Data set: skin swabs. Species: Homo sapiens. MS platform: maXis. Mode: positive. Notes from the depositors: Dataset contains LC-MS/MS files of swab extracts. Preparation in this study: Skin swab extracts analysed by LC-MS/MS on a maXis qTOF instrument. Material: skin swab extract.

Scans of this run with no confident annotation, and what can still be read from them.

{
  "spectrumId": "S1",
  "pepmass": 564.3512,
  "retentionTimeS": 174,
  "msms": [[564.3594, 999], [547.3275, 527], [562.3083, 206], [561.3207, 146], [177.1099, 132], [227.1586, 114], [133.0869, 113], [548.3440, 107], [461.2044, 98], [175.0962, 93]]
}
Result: Composition C24H54NO13+; not identified further. This scan alone may not settle the call.

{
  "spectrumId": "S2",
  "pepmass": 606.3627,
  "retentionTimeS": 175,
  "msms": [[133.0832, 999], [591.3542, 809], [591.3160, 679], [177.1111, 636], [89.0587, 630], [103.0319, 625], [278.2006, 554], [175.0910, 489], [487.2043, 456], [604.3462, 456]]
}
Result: By mass alone: 89.0587 C4H9O2+.

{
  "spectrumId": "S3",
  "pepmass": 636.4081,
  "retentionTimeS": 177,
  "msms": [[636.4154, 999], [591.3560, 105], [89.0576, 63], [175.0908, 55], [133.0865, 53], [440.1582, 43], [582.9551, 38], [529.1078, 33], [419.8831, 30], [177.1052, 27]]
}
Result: Tentative composition C28H62NO14+. This spectrum alone may not be enough to confirm it.

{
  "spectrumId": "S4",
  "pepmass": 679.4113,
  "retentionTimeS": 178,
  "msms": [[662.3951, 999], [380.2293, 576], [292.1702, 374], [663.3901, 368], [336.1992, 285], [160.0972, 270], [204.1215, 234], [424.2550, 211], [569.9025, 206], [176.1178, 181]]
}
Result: Tentative composition C30H63O16+. This scan alone may not settle the call. Some main peaks are unassigned, so the spectrum may be mixed.

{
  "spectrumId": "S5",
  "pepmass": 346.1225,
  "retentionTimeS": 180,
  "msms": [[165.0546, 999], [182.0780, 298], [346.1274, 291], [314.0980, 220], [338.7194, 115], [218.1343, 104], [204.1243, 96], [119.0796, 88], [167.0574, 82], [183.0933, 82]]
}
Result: Losses from the precursor: CH4O to 314.0980. By mass alone: 119.0796 C4H11N2O2+.

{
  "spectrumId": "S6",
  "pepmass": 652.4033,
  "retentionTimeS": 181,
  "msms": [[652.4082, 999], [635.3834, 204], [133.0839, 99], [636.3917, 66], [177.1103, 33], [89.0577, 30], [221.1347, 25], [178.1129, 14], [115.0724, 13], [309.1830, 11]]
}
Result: Tentatively HO-PEG14-OH, OCCOCCOCCOCCOCCOCCOCCOCCOCCOCCOCCOCCOCCOCCO or a related isomer (C28H58O15, [M+NH4]+). This scan alone may not settle the call. Confidence 0.65.
Chance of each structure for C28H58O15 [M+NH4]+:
HO-PEG14-OH, OCCOCCOCCOCCOCCOCCOCCOCCOCCOCCOCCOCCOCCOCCO, p=40%
something else, p=60%
Peak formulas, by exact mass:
652.4082 = precursor
635.3834 = C28H59O15+ (NH3 lost)
309.1830 = C21H25O2+
221.1347 = C17H17+
177.1103 = C8H17O4+
133.0839 = C6H13O3+
89.0577 = C4H9O2+

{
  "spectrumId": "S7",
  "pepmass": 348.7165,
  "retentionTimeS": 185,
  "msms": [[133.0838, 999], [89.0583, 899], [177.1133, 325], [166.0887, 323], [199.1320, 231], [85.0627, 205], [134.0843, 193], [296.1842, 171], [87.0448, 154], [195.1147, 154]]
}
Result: By mass alone: 89.0583 C4H9O2+, 87.0448 C4H7O2+.

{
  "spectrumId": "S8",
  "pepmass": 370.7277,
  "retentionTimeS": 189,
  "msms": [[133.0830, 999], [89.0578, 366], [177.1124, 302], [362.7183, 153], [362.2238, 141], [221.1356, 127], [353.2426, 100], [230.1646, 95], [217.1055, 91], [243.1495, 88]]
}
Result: By mass alone: 89.0578 C4H9O2+.

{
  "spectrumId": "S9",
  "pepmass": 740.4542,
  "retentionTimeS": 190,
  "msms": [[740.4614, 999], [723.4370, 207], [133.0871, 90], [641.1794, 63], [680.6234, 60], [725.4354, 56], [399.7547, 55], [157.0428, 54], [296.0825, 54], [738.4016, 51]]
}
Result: Tentative composition C32H70NO17+. This scan alone may not settle the call.

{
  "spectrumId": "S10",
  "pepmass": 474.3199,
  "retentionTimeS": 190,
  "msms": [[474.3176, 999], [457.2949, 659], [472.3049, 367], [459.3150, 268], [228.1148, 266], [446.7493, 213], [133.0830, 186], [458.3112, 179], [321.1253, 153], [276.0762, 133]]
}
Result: Formula candidates: C28H44NO5+ 0.53. If right, neutral C28H40O5, [M+NH4]+. Losses from the precursor: NH3 to 457.2949.

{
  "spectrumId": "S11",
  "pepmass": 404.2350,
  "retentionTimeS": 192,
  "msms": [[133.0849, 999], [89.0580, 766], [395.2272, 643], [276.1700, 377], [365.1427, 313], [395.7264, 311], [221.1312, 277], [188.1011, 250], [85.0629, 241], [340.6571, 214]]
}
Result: By mass alone: 89.0580 C4H9O2+.

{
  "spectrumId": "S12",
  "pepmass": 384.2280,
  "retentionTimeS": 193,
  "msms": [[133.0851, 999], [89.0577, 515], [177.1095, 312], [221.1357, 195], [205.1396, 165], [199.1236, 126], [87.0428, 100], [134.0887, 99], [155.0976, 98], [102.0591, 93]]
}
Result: By mass alone: 89.0577 C4H9O2+, 87.0428 C4H7O2+.

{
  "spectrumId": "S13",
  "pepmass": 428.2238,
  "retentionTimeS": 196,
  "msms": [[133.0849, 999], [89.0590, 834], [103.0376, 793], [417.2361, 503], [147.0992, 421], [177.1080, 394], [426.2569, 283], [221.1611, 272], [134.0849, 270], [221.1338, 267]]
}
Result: Tentative composition C21H34NO8+. This spectrum alone may not be enough to confirm it.

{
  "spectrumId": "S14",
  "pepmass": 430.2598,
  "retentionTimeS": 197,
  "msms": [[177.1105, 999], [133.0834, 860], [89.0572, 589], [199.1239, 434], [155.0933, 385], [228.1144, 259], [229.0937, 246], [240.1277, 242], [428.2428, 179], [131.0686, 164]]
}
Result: No annotation.

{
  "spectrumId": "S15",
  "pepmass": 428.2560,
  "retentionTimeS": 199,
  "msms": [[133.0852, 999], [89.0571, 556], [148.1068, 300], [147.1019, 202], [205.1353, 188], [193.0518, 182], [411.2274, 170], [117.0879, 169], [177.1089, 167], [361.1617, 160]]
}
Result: Losses from the precursor: NH3 to 411.2274.

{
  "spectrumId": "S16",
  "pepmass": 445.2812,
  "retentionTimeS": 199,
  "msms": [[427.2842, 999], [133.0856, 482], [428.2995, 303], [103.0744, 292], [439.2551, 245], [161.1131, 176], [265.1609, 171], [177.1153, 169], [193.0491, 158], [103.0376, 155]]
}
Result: By mass alone: 103.0376 C4H7O3+.

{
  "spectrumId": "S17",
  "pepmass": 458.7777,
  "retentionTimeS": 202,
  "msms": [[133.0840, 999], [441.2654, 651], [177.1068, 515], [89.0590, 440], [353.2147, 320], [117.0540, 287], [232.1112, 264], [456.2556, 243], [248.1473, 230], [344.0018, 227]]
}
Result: By mass alone: 117.0540 C5H9O3+, 89.0590 C4H9O2+.

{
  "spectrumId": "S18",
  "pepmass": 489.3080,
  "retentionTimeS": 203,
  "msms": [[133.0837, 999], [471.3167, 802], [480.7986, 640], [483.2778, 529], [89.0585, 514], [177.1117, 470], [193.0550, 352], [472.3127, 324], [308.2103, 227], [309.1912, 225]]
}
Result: By mass alone: 89.0585 C4H9O2+.

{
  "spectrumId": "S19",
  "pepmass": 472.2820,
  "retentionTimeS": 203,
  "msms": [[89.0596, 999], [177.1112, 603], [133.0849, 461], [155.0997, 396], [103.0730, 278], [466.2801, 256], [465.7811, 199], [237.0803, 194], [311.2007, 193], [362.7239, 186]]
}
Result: By mass alone: 89.0596 C4H9O2+.

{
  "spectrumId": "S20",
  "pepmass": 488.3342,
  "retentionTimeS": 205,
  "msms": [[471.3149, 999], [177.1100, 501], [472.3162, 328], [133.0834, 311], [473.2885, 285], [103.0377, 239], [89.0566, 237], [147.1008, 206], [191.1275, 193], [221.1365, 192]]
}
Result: By mass alone: 103.0377 C4H7O3+.

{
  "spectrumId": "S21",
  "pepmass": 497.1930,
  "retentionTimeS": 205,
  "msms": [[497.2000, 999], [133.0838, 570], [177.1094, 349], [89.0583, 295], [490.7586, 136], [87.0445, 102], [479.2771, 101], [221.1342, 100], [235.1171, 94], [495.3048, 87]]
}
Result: Tentative composition C22H34NaO11+. Another ion of the same compound would help confirm this.

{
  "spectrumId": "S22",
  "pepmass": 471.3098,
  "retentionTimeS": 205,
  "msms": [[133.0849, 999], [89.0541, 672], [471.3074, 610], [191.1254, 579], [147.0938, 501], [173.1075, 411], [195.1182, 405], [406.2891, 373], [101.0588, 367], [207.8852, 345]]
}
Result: Unassigned.

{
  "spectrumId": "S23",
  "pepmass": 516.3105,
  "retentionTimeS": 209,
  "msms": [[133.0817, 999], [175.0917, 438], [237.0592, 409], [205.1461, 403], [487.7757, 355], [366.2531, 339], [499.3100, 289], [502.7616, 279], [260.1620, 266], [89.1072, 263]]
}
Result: By mass alone: 89.1072 C4H13N2+.

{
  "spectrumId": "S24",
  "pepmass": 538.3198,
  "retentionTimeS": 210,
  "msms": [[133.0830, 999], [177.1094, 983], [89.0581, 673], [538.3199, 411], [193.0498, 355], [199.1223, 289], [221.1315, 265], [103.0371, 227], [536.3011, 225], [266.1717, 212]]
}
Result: By mass alone: 103.0371 C4H7O3+, 89.0581 C4H9O2+.

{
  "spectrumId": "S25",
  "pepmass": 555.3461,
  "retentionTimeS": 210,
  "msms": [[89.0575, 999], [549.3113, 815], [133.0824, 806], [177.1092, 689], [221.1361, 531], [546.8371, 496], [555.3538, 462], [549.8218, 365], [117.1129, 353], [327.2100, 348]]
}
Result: By mass alone: 117.1129 C4H13N4+.

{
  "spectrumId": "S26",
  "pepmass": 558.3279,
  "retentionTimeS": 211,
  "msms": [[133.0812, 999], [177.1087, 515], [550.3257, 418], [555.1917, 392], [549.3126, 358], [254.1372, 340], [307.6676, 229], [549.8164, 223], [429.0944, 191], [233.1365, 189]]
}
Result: Unassigned.

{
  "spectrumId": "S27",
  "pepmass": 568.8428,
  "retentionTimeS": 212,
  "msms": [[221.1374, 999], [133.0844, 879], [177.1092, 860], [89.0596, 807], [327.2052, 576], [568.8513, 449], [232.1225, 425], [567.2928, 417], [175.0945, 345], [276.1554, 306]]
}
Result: By mass alone: 89.0596 C4H9O2+.

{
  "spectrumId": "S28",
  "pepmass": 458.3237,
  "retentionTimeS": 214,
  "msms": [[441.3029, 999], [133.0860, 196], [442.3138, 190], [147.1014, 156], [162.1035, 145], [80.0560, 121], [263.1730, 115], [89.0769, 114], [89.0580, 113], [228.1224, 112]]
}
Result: By mass alone: 89.0580 C4H9O2+.

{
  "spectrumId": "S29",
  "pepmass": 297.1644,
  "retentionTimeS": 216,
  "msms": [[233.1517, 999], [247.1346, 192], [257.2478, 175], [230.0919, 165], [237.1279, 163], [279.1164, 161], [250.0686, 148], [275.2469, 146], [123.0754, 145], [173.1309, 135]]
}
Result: Formula candidates: C11H25N2O7+ 0.20.

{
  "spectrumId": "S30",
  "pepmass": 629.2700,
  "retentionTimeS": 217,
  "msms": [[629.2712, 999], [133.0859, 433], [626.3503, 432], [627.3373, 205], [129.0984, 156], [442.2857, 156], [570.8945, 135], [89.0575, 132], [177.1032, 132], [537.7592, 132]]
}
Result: Tentative composition C28H46NaO14+. Another ion of the same compound would help confirm this.

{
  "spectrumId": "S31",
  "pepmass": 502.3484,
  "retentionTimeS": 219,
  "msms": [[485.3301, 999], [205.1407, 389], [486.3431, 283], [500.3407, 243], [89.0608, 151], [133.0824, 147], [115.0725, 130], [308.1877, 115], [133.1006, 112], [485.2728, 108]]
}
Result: By mass alone: 89.0608 C4H9O2+.

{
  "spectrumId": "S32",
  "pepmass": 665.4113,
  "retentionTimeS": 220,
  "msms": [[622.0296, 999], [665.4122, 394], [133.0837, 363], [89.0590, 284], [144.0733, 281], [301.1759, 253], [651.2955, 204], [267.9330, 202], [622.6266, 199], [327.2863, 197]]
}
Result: By mass alone: 89.0590 C4H9O2+.

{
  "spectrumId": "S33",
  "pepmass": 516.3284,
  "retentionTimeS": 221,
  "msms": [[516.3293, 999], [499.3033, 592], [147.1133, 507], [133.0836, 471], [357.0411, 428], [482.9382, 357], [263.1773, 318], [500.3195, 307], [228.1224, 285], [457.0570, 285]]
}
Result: Tentative composition C23H48NO11+. The selected precursor is its M+2 isotope peak.

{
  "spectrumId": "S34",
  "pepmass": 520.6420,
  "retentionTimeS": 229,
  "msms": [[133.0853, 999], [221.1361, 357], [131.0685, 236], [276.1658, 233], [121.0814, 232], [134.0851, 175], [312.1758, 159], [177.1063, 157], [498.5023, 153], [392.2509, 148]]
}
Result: Unknown.
